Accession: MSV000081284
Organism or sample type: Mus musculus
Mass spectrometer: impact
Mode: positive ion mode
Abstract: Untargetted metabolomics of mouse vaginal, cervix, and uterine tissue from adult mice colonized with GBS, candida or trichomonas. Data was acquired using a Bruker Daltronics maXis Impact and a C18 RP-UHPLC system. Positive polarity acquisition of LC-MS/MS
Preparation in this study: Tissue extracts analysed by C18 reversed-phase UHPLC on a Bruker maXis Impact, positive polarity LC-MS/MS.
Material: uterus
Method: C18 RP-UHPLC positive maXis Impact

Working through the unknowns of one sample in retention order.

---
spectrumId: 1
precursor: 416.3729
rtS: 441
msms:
- [416.3731, 2773, "C24H50NO4+ precursor"]
- [312.2958, 2766]
- [311.2939, 10000, "C20H39O2+"]
- [150.1121, 927, "C6H16NO3+"]
- [133.1047, 707]
- [132.1019, 9434, "C6H14NO2+"]
- [114.0912, 835, "C6H12NO+"]
- [88.0775, 470]
[M+H]+ of C24H49NO4; a weak lead is CCCCCCCCCCCCCCCCCC(=O)OCCN(CCO)CCO or something close to it.
Possible structures for C24H49NO4 [M+H]+ (probability): CCCCCCCCCCCCCCCCCC(=O)OCCN(CCO)CCO, p=0.62; none of these, p=0.38

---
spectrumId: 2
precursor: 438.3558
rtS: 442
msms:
- [438.3561, 10000, "C24H49NNaO4+ precursor"]
- [313.2747, 410, "C19H37O3+"]
- [163.0150, 580]
- [133.1076, 819]
- [132.1025, 6719, "C6H14NO2+"]
- [132.0768, 744]
- [114.0915, 464, "C6H12NO+"]
Ion C24H49NNaO4+, likely [M+Na]+ of C24H49NO4; structure open.
Possible structures for C24H49NO4 [M+Na]+ (probability): CCCCCCCCCCCCCCCCCC(=O)OCCN(CCO)CCO, p=0.46; none of these, p=0.54

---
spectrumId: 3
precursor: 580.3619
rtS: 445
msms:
- [578.8220, 499]
- [578.3123, 898]
- [441.3494, 904]
- [440.3456, 3633]
- [439.3423, 10000, "C26H47O5+"]
- [395.3155, 839, "C24H43O4+"]
- [341.3037, 668, "C21H41O3+"]
- [310.3070, 433]
- [267.2664, 630]
- [188.0914, 477, "C8H14NO4+"]
- [184.0711, 1227]
- [173.0808, 850, "C8H13O4+"]
- [155.0093, 822]
- [123.1184, 564]
- [113.1332, 422, "C8H17+"]
- [99.0424, 586]
Tentative composition C28H55NO9P+. A better scan would help confirm this.

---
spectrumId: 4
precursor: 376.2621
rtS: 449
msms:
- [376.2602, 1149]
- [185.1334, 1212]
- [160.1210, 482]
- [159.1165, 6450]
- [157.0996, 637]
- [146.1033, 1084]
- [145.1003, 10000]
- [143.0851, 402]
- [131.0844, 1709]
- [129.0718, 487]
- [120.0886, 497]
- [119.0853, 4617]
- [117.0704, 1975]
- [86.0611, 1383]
Low-mass fragments fit 159.1165 C12H15+, 119.0853 C9H11+, 117.0704 C9H9+.

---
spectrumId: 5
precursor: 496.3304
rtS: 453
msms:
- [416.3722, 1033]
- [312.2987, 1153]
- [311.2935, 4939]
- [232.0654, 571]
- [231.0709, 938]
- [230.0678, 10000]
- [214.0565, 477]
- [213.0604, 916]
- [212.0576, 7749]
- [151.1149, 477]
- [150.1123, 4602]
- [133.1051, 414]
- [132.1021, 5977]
Tentative composition C24H50NO7S+. This ion alone may not settle the call.

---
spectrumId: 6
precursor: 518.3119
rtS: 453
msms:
- [439.3589, 2849]
- [438.3553, 10000, "C24H49NNaO4+ (SO3 lost)"]
- [398.3624, 424]
- [311.2938, 963, "C20H39O2+"]
- [132.1018, 2169, "C6H14NO2+"]
Ion C24H49NNaO7S+, likely [M+Na]+ of C24H49NO7S; structure open.
Possible structures for C24H49NO7S [M+Na]+ (probability): CCCCCCCCCCCCCCCCCC(=O)OCCN(CCO)CCOS(=O)(=O)O (in silico), p=0.21; none of these, p=0.79

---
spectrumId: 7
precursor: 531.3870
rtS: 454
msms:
- [531.3870, 10000, "C27H56NaO8+ precursor"]
- [408.3485, 222]
- [312.2979, 728]
- [311.2934, 3174, "C20H39O2+"]
- [102.0927, 404]
Tentative composition C27H56NaO8+. This ion alone may not settle the call.

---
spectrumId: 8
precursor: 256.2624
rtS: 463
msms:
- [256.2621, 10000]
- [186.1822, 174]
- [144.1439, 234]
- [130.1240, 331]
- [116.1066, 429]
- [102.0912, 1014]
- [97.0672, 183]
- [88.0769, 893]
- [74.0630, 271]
Composition C16H34NO+; not identified further. A better scan would help confirm this.

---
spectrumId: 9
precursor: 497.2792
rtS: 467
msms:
- [497.2795, 10000, "C24H41N4O5S+ precursor"]
- [495.5723, 342]
- [494.5643, 790]
- [442.2214, 669]
- [441.2173, 2079, "C20H33N4O5S+ (C4H8 lost)"]
- [371.7747, 196]
- [371.2619, 807, "C21H39O3S+"]
- [362.7607, 196]
- [362.2599, 298]
- [264.2776, 206]
- [230.0647, 196]
- [226.9523, 211]
- [184.0735, 410]
- [184.0600, 325]
[M+H]+ of C24H40N4O5S; best candidate, uncertain: Cc1c(C)c(S(=O)(=O)NC(N)=NCCCC(N)C(=O)OC(C)(C)C)c(C)c2c1OC(C)(C)CC2. A better scan would help confirm this.
Possible structures for C24H40N4O5S [M+H]+ (probability): Cc1c(C)c(S(=O)(=O)NC(N)=NCCCC(N)C(=O)OC(C)(C)C)c(C)c2c1OC(C)(C)CC2, p=0.53; none of these, p=0.47

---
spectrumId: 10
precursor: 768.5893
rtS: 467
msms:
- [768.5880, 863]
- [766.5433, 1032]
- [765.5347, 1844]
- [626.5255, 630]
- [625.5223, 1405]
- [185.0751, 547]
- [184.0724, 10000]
Probably PC O-36:4, C44H82NO7P, as [M+H]+.

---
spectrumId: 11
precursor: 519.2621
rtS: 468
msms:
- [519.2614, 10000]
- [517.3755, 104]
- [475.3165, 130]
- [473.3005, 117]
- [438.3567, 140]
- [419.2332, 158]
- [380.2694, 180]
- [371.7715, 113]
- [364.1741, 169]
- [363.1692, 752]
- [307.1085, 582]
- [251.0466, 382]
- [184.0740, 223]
Tentative composition C32H36N2NaO3+. This ion alone may not settle the call.

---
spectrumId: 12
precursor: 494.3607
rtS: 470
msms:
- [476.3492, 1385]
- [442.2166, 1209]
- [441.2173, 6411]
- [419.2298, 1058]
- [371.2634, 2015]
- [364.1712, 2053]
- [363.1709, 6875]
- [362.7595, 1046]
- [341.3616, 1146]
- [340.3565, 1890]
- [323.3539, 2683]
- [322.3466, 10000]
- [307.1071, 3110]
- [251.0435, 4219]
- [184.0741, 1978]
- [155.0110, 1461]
Probably LPE O-20:1, C25H52NO6P, as [M+H]+.

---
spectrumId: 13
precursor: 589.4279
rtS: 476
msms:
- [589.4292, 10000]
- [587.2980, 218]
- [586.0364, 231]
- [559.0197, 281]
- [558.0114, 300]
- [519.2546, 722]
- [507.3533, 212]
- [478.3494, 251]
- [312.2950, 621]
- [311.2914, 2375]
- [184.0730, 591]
Tentative composition C32H61O9+. A better scan would help confirm this.

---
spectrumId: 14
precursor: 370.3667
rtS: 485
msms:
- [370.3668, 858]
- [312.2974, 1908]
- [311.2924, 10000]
Composition C23H48NO2+; not identified further. A better scan would help confirm this.

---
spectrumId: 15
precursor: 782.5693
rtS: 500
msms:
- [782.5703, 1259, "C44H81NO8P+ precursor"]
- [780.5540, 595]
- [723.4930, 567, "C41H72O8P+ (C3H9N lost)"]
- [721.4774, 424]
- [599.4997, 548]
- [597.4852, 412]
- [185.0754, 509]
- [184.0724, 10000]
- [146.9813, 1941]
Tentative composition C44H81NO8P+.

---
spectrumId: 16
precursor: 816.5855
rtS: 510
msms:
- [816.5864, 1098, "C46H84NNaO7P+ precursor"]
- [758.5190, 579]
- [757.5141, 1310, "C43H75NaO7P+ (C3H9N lost)"]
- [185.0764, 823]
- [184.0722, 10000]
- [146.9819, 655, "C2H5NaO4P+"]
Tentative composition C46H84NNaO7P+.

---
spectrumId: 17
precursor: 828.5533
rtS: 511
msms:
- [828.5532, 4587, "C46H80NNaO8P+ precursor"]
- [825.5599, 415]
- [773.5193, 687]
- [771.4889, 589]
- [770.4841, 2023, "C43H72NaO8P+•"]
- [769.4817, 3345]
- [650.5199, 444]
- [649.5193, 942]
- [647.4928, 699]
- [646.4902, 2025]
- [645.4869, 4353]
- [624.5048, 502]
- [623.5040, 1210, "C41H67O4+"]
- [185.0753, 492]
- [184.0726, 10000]
- [146.9816, 4534, "C2H5NaO4P+"]
- [86.0986, 877]
Tentative composition C46H80NNaO8P+.

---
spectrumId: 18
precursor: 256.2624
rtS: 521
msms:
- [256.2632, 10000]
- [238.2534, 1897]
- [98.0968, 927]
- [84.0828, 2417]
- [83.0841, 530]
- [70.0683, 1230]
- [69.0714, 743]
Composition C16H34NO+; not identified further. A better scan would help confirm this.

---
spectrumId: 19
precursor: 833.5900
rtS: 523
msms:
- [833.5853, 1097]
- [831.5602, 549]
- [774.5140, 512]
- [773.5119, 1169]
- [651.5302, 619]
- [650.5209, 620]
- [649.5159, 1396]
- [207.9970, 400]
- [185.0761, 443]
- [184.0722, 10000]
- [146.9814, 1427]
Tentative composition C48H83NO8P+. What was isolated is the M+1 isotope of that ion.

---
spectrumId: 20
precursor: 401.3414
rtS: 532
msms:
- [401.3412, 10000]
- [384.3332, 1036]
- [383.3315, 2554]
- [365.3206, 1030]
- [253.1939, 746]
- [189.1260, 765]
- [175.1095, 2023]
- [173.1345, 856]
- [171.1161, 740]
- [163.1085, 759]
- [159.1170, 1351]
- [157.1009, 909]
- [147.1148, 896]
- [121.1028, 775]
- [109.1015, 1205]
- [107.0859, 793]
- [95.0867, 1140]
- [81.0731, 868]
Composition C27H45O2+; not identified further. A better scan would help confirm this.

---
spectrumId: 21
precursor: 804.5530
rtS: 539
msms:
- [804.5526, 10000, "C44H80NNaO8P+ precursor"]
- [747.4873, 933]
- [746.4838, 3511]
- [745.4792, 7329, "C41H71NaO8P+ (C3H9N lost)"]
- [623.4948, 901]
- [622.4896, 4028]
- [621.4852, 9478]
- [600.5054, 750]
- [599.5033, 2013]
- [489.2366, 483, "C25H39NaO6P+"]
- [313.2721, 832]
- [184.0724, 7261]
- [164.9920, 533, "C2H7NaO5P+"]
- [146.9815, 7163, "C2H5NaO4P+"]
- [86.0978, 1144]
A weak lead: PC 36:4, C44H80NO8P, [M+Na]+.

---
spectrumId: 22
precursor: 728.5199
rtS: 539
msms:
- [728.5209, 7065, "C38H76NNaO8P+ precursor"]
- [725.5529, 1261]
- [670.4477, 1876]
- [669.4457, 5601, "C35H67NaO8P+ (C3H9N lost)"]
- [668.4996, 2866, "C36H72NNaO6P+ (C2H4O2 lost)"]
- [666.4833, 1537]
- [585.5233, 1332, "C37H70NaO3+"]
- [546.4603, 1527]
- [545.5070, 1043, "C33H70O3P+"]
- [545.4516, 4038]
- [544.5073, 2308]
- [542.4954, 1990]
- [524.4768, 1355]
- [523.4717, 3533]
- [362.2772, 1327]
- [361.2738, 1344, "C23H37O3+"]
- [184.0725, 10000]
- [146.9811, 9214, "C2H5NaO4P+"]
Tentative composition C38H76NNaO8P+.

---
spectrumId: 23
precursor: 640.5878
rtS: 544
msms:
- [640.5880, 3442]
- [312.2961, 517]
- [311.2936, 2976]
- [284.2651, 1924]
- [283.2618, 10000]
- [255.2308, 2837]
Composition C39H78NO5+; not identified further.

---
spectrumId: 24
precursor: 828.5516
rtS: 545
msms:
- [828.5530, 3318, "C46H80NNaO8P+ precursor"]
- [774.5150, 2617]
- [773.5098, 7285]
- [772.5004, 953]
- [771.4902, 2460, "C43H73NaO8P+ (C3H7N lost)"]
- [770.4862, 1334, "C43H72NaO8P+•"]
- [769.4797, 2607, "C43H71NaO8P+ (C3H9N lost)"]
- [650.5221, 2876]
- [649.5164, 9683]
- [648.5047, 1026]
- [647.5017, 2673]
- [646.4863, 1484]
- [645.4845, 2590]
- [627.5353, 2078, "C41H71O4+"]
- [184.0721, 7891]
- [164.9915, 842, "C2H7NaO5P+"]
- [146.9817, 10000, "C2H5NaO4P+"]
- [86.0986, 1609]
Tentative composition C46H80NNaO8P+.

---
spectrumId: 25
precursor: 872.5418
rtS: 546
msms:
- [870.5613, 600]
- [869.0923, 434]
- [806.5613, 1265]
- [805.5567, 4976]
- [804.5546, 10000]
- [746.4824, 1638]
- [745.4786, 4104]
- [623.4856, 470]
- [622.4893, 1818]
- [621.4867, 3147]
- [599.5009, 681]
- [184.0730, 2148]
- [146.9822, 1653, "C2H5NaO4P+"]
Tentative composition C47H80NNaO10P+. This ion alone may not settle the call.
